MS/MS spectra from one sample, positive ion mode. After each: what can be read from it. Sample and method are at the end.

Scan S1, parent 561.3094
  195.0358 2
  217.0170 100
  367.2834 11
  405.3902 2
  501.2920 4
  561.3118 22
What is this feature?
Formula candidates: C28H51O7P2+ 0.43; C30H46N2O6P+ 0.10. Retention 3.2 min.

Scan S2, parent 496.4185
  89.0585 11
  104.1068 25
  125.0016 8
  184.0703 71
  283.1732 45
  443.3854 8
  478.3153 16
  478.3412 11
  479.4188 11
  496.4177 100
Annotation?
Low-mass fragments fit 104.1068 C5H14NO+. Retention 3.2 min.

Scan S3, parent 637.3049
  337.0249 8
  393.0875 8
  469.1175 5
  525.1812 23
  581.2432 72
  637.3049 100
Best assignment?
Best ion formula, uncertain: C33H51O8P2+. Another ion of the same compound would help confirm this. Confidence 0.72. Retention 2.7 min.
Peaks: m/z 393.0875 C15H23O8P2+; m/z 469.1175 C21H27O8P2+; m/z 525.1812 C25H35O8P2+; m/z 581.2432 C29H43O8P2+ (loss of C4H8); m/z 637.3049 C33H51O8P2+ (precursor)

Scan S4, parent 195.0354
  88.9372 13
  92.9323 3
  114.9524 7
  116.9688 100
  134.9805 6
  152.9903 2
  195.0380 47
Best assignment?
Likely inorganic or metal-containing ion. Confidence 0.80. Retention 2.3 min.

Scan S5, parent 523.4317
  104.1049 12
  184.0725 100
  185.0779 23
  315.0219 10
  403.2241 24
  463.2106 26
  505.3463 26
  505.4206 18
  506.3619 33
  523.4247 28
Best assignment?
Losses from the precursor: H2O to 505.4206. Retention 2.5 min.

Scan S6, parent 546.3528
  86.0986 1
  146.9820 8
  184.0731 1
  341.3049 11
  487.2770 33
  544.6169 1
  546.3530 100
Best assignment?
Likely the lipid LPC 18:0 (C26H54NO7P, [M+Na]+). Retention 2.3 min.

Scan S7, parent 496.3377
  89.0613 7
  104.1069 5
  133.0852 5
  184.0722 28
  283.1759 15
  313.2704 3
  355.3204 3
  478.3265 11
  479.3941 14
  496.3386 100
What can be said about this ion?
Best ion formula, uncertain: C24H51NO7P+. A better scan would help confirm this. Retention 3.1 min.

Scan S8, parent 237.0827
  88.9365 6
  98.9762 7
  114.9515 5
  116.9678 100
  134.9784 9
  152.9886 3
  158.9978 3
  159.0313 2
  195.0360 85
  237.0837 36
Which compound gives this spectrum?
Reads as calcium adduct ion (CaC8H21O3S+). Confidence 0.93. Retention 2.4 min.

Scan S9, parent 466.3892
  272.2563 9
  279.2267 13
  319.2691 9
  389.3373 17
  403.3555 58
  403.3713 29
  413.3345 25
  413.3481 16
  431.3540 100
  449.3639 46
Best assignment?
Tentatively the lipid FA 28:4;O2 (C28H48O4, [M+NH4]+). Confidence 0.57. Retention 2.1 min.
Peaks: m/z 403.3555 C27H47O2+ (loss of CH5NO2); m/z 431.3540 C28H47O3+ (loss of H2O + NH3); m/z 449.3639 C28H49O4+ (loss of NH3)

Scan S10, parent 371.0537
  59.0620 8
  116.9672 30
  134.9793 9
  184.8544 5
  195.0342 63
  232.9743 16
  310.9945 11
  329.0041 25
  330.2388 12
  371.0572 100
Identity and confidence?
Likely metal adduct ion. Confidence 0.78. Retention 3.2 min.

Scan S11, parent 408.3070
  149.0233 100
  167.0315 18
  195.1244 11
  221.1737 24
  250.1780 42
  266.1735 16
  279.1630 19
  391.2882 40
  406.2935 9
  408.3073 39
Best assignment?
Likely formula C24H38O4 ([M+NH4]+, ion C24H42NO4+). Retention 3.2 min.

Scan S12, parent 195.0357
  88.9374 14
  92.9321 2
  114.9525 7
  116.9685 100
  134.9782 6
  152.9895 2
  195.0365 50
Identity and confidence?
Likely inorganic or metal-containing ion. Confidence 0.80. Retention 3.2 min.

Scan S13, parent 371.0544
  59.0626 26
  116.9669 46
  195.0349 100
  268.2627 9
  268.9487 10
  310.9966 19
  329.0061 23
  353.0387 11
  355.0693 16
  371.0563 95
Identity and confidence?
Likely metal adduct ion. Confidence 0.78. Retention 2.3 min.

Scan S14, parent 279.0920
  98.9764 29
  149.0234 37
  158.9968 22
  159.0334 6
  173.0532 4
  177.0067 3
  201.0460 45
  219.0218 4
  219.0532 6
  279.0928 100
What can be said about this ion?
[M+H]+ of C18H15OP: Triphenylphosphine oxide, O=P(c1ccccc1)(c1ccccc1)c1ccccc1, or an isomer much like it. Retention 3.0 min.

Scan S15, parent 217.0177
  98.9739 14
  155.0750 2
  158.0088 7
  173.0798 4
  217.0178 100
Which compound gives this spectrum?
Reads as iron adduct ion (FeC10H11NO+). Confidence 0.55. Retention 3.1 min.

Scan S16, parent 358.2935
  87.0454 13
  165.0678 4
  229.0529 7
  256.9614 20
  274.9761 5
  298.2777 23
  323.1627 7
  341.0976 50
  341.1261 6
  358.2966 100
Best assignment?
Best ion formula, uncertain: C20H40NO4+. A better scan would help confirm this. Retention 2.9 min.

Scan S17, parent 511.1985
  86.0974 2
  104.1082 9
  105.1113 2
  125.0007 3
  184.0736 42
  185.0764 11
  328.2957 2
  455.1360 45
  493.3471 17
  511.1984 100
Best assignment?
Losses from the precursor: C4H8 to 455.1360. Low-mass fragments fit 104.1082 C5H14NO+. Retention 2.2 min.

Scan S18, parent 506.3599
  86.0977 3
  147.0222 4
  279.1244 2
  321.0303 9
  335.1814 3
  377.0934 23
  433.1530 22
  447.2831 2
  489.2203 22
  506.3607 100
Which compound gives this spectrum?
Best ion formula, uncertain: C26H53NO6P+. Retention 2.5 min.

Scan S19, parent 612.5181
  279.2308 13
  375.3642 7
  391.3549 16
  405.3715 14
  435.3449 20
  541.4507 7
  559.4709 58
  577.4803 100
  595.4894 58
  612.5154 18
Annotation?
Likely formula C36H66O6 ([M+NH4]+, ion C36H70NO6+). Confidence 0.86. Retention 2.4 min.
Peaks: m/z 279.2308 C18H31O2+; m/z 375.3642 C26H47O+; m/z 405.3715 C27H49O2+; m/z 559.4709 C36H63O4+ (loss of 2 H2O + NH3); m/z 577.4803 C36H65O5+ (loss of H2O + NH3); m/z 612.5154 C36H70NO6+ (precursor)

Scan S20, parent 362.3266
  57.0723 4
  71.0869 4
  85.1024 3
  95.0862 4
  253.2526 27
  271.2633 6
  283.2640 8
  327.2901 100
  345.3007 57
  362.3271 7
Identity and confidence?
Likely the lipid MG 17:0 (C20H40O4, [M+NH4]+). Confidence 0.83. Retention 3.2 min.
Peaks: m/z 95.0862 C7H11+; m/z 253.2526 C17H33O+; m/z 271.2633 C17H35O2+ (loss of C3H9NO2); m/z 283.2640 C18H35O2+ (loss of C2H9NO2); m/z 327.2901 C20H39O3+ (loss of H2O + NH3); m/z 345.3007 C20H41O4+ (loss of NH3); m/z 362.3271 C20H44NO4+ (precursor)

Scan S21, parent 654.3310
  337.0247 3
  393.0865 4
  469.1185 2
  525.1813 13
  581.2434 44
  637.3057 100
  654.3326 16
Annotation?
Best ion formula, uncertain: C33H54NO8P2+. Confidence 0.51. Retention 2.6 min.
Chance of each structure for C33H50O8P2 [M+NH4]+: CC(C)(C)c1ccc(OP2(=O)OCC3(CO2)COP(=O)(Oc2ccc(C(C)(C)C)cc2C(C)(C)C)OC3)c(C(C)(C)C)c1 (38%); something else (62%)
Peaks: m/z 525.1813 C25H35O8P2+; m/z 581.2434 C29H43O8P2+ (loss of C4H11N); m/z 637.3057 C33H51O8P2+ (loss of NH3); m/z 654.3326 C33H54NO8P2+ (precursor)

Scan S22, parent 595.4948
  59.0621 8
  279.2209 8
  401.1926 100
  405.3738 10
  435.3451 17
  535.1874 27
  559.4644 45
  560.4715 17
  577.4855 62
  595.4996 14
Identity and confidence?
Likely formula C36H66O6 ([M+H]+, ion C36H67O6+). Retention 2.4 min.

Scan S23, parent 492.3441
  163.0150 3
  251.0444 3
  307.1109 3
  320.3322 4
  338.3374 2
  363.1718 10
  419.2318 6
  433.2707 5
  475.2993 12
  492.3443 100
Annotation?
Losses from the precursor: C3H9N to 433.2707. Retention 3.1 min.

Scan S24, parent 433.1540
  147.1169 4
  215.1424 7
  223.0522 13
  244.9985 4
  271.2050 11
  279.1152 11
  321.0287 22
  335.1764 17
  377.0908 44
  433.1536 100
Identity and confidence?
Losses from the precursor: C4H8 to 377.0908, H3PO4 to 335.1764. Low-mass fragments fit 147.1169 C11H15+. Retention 2.1 min.

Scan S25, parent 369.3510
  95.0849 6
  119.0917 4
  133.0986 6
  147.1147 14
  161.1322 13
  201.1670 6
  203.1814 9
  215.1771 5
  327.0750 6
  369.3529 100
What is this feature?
The ion is C27H45+. Retention 3.0 min.

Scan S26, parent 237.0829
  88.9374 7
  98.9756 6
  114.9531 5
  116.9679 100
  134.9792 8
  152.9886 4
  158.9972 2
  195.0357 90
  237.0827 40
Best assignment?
Reads as calcium adduct ion (CaC8H21O3S+). Confidence 0.93. Retention 3.0 min.

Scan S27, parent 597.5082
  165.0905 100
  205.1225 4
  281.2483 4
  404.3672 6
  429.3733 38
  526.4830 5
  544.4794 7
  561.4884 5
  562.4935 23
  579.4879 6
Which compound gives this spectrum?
Best ion formula, uncertain: C36H69O6+. Another ion of the same compound would help confirm this. Confidence 0.54. Retention 3.2 min.
Peaks: m/z 165.0905 C10H13O2+; m/z 281.2483 C18H33O2+; m/z 561.4884 C36H65O4+ (loss of 2 H2O); m/z 562.4935 C36H66O4+•

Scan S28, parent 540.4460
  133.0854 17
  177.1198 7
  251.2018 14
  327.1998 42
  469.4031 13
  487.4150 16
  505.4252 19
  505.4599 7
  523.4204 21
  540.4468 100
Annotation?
Best ion formula, uncertain: C28H62NO8+. Confidence 0.54. Retention 3.1 min.
Chance of each structure for C28H58O8 [M+NH4]+: CCCCCCCCCCCCCCOCCOCCOCCOCCOCCOCCOCCO (40%); something else (60%)
Peaks: m/z 251.2018 C16H27O2+; m/z 327.1998 C14H31O8+; m/z 523.4204 C28H59O8+ (loss of NH3); m/z 540.4468 C28H62NO8+ (precursor)

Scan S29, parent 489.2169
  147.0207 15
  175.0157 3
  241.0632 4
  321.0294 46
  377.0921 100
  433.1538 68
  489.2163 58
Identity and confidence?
Best ion formula, uncertain: C23H39O7P2+. Another ion of the same compound would help confirm this. Confidence 0.79. Retention 2.2 min.
Peaks: m/z 147.0207 C5H8O3P+; m/z 321.0294 C11H15O7P2+; m/z 377.0921 C15H23O7P2+; m/z 433.1538 C19H31O7P2+ (loss of C4H8); m/z 489.2163 C23H39O7P2+ (precursor)

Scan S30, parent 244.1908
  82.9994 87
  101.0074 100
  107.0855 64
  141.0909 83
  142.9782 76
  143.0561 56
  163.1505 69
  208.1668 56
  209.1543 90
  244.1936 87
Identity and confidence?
Losses from the precursor: H2O + NH3 to 209.1543. Retention 3.1 min.

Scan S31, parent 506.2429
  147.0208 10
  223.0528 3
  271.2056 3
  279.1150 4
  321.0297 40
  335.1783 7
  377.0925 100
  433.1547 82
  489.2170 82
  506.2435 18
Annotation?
Likely formula C23H38O7P2 ([M+NH4]+, ion C23H42NO7P2+). Confidence 0.81. Retention 2.1 min.
Chance of each structure for C23H38O7P2 [M+NH4]+: CC(C)(C)c1cc(C(C)(C)C)c(OP2OCC3(CO2)COP(=O)(O)OC3)c(C(C)(C)C)c1 (in silico) (18%); something else (82%)
Peaks: m/z 147.0208 C5H8O3P+; m/z 279.1150 C15H20O3P+; m/z 321.0297 C11H15O7P2+; m/z 335.1783 C19H28O3P+; m/z 377.0925 C15H23O7P2+; m/z 433.1547 C19H31O7P2+ (loss of C4H11N); m/z 489.2170 C23H39O7P2+ (loss of NH3); m/z 506.2435 C23H42NO7P2+ (precursor)

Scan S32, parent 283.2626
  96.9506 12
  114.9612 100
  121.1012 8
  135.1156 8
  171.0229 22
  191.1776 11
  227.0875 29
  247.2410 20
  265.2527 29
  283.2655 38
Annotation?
The ion is C18H35O2+. Some main peaks are unassigned, so the spectrum may be mixed. Retention 3.1 min.

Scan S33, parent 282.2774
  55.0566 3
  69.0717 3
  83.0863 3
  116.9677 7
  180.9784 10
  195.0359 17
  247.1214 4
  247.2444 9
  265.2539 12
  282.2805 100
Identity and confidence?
The ion is C18H36NO+. A better scan would help confirm this. Retention 2.8 min.

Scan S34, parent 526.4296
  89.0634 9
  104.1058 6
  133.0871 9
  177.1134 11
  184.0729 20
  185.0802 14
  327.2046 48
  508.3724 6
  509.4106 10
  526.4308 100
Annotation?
Low-mass fragments fit 133.0871 C6H13O3+. Retention 3.0 min.

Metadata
Sample origin: Homo sapiens
Clinical group: healthy control
Material: fasted plasma
Method: positive mode QTOF
Title: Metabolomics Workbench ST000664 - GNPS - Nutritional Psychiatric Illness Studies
